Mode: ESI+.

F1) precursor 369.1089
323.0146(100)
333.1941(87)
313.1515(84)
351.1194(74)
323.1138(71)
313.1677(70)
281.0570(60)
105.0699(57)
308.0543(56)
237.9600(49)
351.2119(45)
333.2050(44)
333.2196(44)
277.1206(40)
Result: Ion formula C19H22KO5+; adduct and structure open. Another ion of the same compound would help confirm this. Elutes at 21.5 min.

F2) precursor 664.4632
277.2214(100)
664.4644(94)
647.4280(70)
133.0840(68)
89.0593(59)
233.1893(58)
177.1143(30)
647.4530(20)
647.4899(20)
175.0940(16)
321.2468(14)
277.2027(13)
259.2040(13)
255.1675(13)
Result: Ion formula C34H66NO11+; adduct and structure open. Elutes at 21.5 min.

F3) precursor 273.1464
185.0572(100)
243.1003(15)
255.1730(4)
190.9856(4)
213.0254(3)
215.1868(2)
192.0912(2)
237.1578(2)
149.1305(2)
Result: Ion formula probably C15H22NaO3+. Elutes at 21.5 min.
Peak assignments: 243.1003 C13H16NaO3+ loss of C2H6; 185.0572 C10H10NaO2+ loss of C5H12O

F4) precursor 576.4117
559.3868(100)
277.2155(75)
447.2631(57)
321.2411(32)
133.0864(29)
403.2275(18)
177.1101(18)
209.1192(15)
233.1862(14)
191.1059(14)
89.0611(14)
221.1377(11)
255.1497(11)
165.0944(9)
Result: [M+NH4]+ of C30H54O9; best candidate, uncertain: Anapoe-X-114, CC(C)(C)CC(C)(C)c1ccc(OCCOCCOCCOCCOCCOCCOCCOCCO)cc1. Class: Benzene and substituted derivatives. Elutes at 21.5 min.
Chance of each structure for C30H54O9 [M+NH4]+: Anapoe-X-114, CC(C)(C)CC(C)(C)c1ccc(OCCOCCOCCOCCOCCOCCOCCOCCO)cc1, p=0.70; CCCCCCCCc1ccc(OCCOCCOCCOCCOCCOCCOCCOCCO)cc1, p=0.05; not listed, p=0.25
Peak assignments: 559.3868 C30H55O9+ loss of NH3; 447.2631 C22H39O9+ loss of C8H19N; 277.2155 C18H29O2+; 221.1377 C10H21O5+; 209.1192 C12H17O3+; 191.1059 C12H15O2+; 133.0864 C6H13O3+; 89.0611 C4H9O2+

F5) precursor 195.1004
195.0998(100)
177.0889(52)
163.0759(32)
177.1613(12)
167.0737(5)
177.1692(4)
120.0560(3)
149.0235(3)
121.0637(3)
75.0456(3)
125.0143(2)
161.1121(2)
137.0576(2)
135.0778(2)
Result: Ion formula probably C11H15O3+. Elutes at 21.6 min.

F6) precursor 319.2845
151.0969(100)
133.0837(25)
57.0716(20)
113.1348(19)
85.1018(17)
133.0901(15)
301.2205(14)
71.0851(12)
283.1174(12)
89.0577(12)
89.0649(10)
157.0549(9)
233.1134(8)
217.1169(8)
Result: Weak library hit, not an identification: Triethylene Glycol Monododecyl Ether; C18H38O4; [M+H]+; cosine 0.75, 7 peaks. Small ions: 85.1018 C6H13+, 71.0851 C5H11+. Elutes at 21.6 min.

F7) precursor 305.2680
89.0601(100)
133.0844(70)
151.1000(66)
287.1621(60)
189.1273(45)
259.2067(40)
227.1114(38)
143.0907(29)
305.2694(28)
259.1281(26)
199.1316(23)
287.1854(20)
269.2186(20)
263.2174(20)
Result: Ion formula C17H37O4+; adduct and structure open. A better scan would help confirm this. Elutes at 21.6 min.

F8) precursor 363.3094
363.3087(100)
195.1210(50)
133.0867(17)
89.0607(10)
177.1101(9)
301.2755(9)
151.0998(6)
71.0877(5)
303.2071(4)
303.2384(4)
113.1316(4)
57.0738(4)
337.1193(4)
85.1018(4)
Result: [M+H]+ of C20H42O5; a weak lead is 3,6,9,12-Tetraoxatetracosan-1-ol, CCCCCCCCCCCCOCCOCCOCCOCCO or something close to it. Class: Organooxygen compounds. Elutes at 21.6 min.
Chance of each structure for C20H42O5 [M+H]+: 3,6,9,12-Tetraoxatetracosan-1-ol, CCCCCCCCCCCCOCCOCCOCCOCCO, p=0.35; 2-[2-[2-[2-(3-methylundecoxy)ethoxy]ethoxy]ethoxy]ethanol, CCCCCCCCC(C)CCOCCOCCOCCOCCO, p=0.05; 2-[2-[2-[2-(4-methylundecoxy)ethoxy]ethoxy]ethoxy]ethanol, CCCCCCCC(C)CCCOCCOCCOCCOCCO, p=0.05; 2-[2-[2-[2-(2-methylundecoxy)ethoxy]ethoxy]ethoxy]ethanol, CCCCCCCCCC(C)COCCOCCOCCOCCO, p=0.04; 2-[2-[2-[2-(7-methylundecoxy)ethoxy]ethoxy]ethoxy]ethanol, CCCCC(C)CCCCCCOCCOCCOCCOCCO, p=0.03; not listed, p=0.48
Peak assignments: 363.3087 C20H43O5+ precursor; 301.2755 C18H37O3+ loss of C2H6O2; 195.1210 C8H19O5+ loss of C12H24; 113.1316 C8H17+; 85.1018 C6H13+

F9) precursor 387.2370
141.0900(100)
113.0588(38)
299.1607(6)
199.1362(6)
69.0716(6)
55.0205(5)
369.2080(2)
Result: Ion formula probably C20H35O7+. Another ion of the same compound would help confirm this. Elutes at 21.6 min.
Peak assignments: 141.0900 C8H13O2+; 113.0588 C6H9O2+

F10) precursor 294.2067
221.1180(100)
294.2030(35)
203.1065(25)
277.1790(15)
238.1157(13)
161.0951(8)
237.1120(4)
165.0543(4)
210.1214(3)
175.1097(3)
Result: C17H28NO3+; most likely C17H24O3 as [M+NH4]+. No structure assigned. Class: Benzene and substituted derivatives. Elutes at 21.7 min.
Peak assignments: 277.1790 C17H25O3+ loss of NH3; 221.1180 C13H17O3+ loss of C4H11N; 161.0951 C11H13O+ loss of C6H15NO2

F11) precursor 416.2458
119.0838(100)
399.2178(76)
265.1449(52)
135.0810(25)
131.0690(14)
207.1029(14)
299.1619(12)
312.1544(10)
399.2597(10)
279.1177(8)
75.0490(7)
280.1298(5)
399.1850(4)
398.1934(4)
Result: C24H34NO5+; most likely C24H30O5 as [M+NH4]+. No structure assigned. Elutes at 21.7 min.
Peak assignments: 399.2178 C24H31O5+ loss of NH3; 299.1619 C19H23O3+ loss of C5H11NO2; 265.1449 C15H21O4+ loss of C9H13NO; 207.1029 C12H15O3+; 135.0810 C9H11O+; 131.0690 C6H11O3+

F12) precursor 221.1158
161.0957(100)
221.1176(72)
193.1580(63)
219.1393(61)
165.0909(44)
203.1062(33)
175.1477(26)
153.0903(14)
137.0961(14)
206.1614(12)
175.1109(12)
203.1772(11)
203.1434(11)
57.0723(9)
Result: C13H17O3+; most likely C13H16O3 as [M+H]+. No structure assigned. Elutes at 21.7 min.
Peak assignments: 221.1176 C13H17O3+ precursor; 203.1062 C13H15O2+ loss of H2O; 175.1109 C12H15O+ loss of CH2O2; 165.0909 C10H13O2+ loss of C3H4O; 161.0957 C11H13O+ loss of C2H4O2; 153.0903 C9H13O2+ loss of C4H4O; 137.0961 C9H13O+ loss of C4H4O2

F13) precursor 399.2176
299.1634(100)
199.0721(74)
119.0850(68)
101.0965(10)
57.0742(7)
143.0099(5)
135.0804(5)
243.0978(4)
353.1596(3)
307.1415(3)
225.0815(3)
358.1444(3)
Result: Ion formula probably C24H31O5+. Another ion of the same compound would help confirm this. Elutes at 21.8 min.
Peak assignments: 299.1634 C19H23O3+ loss of C5H8O2; 135.0804 C9H11O+; 119.0850 C9H11+; 101.0965 C6H13O+

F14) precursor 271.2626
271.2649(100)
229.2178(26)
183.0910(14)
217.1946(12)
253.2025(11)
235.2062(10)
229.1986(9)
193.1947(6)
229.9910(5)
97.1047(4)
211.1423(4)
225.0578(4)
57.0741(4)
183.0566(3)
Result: Ion formula probably C17H35O2+. Elutes at 21.8 min.

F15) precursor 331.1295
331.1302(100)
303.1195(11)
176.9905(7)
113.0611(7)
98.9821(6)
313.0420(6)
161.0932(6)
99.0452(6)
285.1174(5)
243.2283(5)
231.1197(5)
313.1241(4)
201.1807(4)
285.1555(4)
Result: Small ions: 113.0611 C6H9O2+. Elutes at 21.8 min.

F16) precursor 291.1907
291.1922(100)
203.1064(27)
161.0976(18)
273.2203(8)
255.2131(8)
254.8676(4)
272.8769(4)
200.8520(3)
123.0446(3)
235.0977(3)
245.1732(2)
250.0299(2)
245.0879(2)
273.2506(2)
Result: Ion formula probably C16H28NaO3+. Another ion of the same compound would help confirm this. Elutes at 21.8 min.

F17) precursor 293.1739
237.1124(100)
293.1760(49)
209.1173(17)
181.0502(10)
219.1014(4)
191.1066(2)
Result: C17H25O4+; most likely C17H24O4 as [M+H]+. No structure assigned. A better scan would help confirm this. Elutes at 21.8 min.
Peak assignments: 293.1760 C17H25O4+ precursor; 237.1124 C13H17O4+ loss of C4H8; 219.1014 C13H15O3+ loss of C4H10O; 209.1173 C12H17O3+ loss of C5H8O; 181.0502 C9H9O4+ loss of C8H16

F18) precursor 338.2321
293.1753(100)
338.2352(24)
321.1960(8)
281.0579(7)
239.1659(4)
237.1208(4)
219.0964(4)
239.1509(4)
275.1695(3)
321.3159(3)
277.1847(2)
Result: Ion formula probably C19H32NO4+. A better scan would help confirm this. Elutes at 21.8 min.
Peak assignments: 338.2352 C19H32NO4+ precursor; 293.1753 C17H25O4+ loss of C2H7N; 239.1659 C14H23O3+ loss of C5H9NO

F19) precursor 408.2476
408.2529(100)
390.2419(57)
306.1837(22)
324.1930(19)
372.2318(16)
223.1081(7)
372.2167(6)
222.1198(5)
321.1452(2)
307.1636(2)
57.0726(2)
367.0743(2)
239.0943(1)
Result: Ion formula probably C21H34N3O5+. Elutes at 21.8 min.
Peak assignments: 408.2529 C21H34N3O5+ precursor; 390.2419 C21H32N3O4+ loss of H2O; 372.2318 C21H30N3O3+ loss of 2 H2O; 321.1452 C16H21N2O5+ loss of C5H13N; 306.1837 C16H24N3O3+ loss of C5H10O2; 223.1081 C11H15N2O3+ loss of C10H19NO2

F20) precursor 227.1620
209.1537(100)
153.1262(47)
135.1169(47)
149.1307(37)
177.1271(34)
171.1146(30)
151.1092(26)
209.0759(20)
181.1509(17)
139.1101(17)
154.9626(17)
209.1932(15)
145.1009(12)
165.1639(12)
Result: Ion formula probably C13H23O3+. A better scan would help confirm this. Elutes at 21.9 min.
Peak assignments: 209.1537 C13H21O2+ loss of H2O; 177.1271 C12H17O+ loss of CH6O2; 165.1639 C12H21+ loss of CH2O3; 153.1262 C10H17O+ loss of C3H6O2; 145.1009 C11H13+ loss of C2H10O3; 135.1169 C10H15+ loss of C3H8O3

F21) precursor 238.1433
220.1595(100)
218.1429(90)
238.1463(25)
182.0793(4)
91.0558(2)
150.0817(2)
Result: Ion formula probably C13H20NO3+. Another ion of the same compound would help confirm this. Much of the strong signal is not assigned to this ion. Elutes at 21.9 min.

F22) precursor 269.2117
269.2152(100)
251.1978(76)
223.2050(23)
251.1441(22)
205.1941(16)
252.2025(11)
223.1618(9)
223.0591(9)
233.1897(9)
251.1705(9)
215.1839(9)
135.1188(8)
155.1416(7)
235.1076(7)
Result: Mass differences fit 2 H2O to 233.1897, CH2O2 to 223.2050, CH2O2 + H2O to 205.1941. Elutes at 21.9 min.

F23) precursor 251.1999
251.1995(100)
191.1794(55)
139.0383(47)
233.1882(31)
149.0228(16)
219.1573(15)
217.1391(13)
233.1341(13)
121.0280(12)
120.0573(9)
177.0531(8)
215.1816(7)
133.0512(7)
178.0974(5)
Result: [M+H]+ of C16H26O2; best candidate, uncertain: Sclareolide, CC1(C)CCCC2(C)C1CCC1(C)OC(=O)CC12. Elutes at 21.9 min.

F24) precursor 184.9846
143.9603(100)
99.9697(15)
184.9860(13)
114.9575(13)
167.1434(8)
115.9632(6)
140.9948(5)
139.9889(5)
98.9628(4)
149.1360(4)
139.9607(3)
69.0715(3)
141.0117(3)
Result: Reads as inorganic or metal-containing ion. Elutes at 22.0 min.

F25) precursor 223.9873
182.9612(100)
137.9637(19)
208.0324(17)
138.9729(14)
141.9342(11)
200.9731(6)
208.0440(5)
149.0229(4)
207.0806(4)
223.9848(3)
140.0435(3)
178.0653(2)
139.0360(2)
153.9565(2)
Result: Reads as inorganic or metal-containing ion. Elutes at 22.0 min.

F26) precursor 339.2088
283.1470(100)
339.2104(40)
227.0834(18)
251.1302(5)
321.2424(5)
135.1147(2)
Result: Tentative formulas, best first: C21H27N2O2+ 0.19. Mass differences fit C4H8 to 283.1470. Elutes at 22.0 min.

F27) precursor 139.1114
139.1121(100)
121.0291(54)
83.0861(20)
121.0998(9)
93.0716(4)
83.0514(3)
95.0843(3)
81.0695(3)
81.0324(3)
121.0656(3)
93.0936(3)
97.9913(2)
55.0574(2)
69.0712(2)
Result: C9H15O+; most likely C9H14O as [M+H]+. No structure assigned. Elutes at 22.0 min.

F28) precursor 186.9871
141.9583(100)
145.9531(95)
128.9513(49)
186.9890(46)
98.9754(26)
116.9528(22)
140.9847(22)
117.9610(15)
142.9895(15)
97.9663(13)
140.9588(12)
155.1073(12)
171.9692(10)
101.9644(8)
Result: Reads as inorganic or metal-containing ion. Elutes at 22.0 min.

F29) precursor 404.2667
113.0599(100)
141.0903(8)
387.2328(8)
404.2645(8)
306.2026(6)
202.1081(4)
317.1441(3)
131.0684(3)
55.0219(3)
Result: Tentative formulas, best first: C20H38NO7+ 0.10. Elutes at 22.0 min.

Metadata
Organism or sample type: Aspergillus sydowii
Instrument: TripleTOF 5600
Study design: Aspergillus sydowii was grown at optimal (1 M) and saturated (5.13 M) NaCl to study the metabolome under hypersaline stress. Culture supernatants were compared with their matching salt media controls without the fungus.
Run details: strain: EXF-12860; material: culture supernatant; method: TripleTOF 5600+ positive, Phenyl-Hexyl nanoLC; treatment: 1 M NaCl (optimal); time: 4 days
Title: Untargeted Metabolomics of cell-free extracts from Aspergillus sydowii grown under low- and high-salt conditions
